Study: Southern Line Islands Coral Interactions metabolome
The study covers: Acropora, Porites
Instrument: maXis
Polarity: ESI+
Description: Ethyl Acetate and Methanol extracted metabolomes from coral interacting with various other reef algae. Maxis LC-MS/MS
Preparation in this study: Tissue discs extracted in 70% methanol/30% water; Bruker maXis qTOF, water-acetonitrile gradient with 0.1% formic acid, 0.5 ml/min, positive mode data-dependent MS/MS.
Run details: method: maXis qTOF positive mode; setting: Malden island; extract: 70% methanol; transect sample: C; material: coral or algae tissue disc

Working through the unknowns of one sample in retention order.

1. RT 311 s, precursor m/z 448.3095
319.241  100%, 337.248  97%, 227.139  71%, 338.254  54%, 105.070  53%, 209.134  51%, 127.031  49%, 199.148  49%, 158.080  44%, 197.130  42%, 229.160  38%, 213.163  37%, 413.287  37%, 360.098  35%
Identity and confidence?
The ion is C26H42NO5+.

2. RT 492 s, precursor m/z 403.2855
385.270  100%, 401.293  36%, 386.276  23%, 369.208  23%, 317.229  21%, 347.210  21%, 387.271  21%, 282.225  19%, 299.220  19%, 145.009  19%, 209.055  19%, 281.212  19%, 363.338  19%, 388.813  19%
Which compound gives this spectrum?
Mass differences fit H2O to 385.270. Tentative composition C25H39O4+.

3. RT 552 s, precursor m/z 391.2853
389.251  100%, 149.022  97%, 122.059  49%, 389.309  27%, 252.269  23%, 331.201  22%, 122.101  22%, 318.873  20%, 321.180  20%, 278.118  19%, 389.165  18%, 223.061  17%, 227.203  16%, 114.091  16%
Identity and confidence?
Tentative composition C24H39O4+. Much of the strong signal is not assigned to this ion.
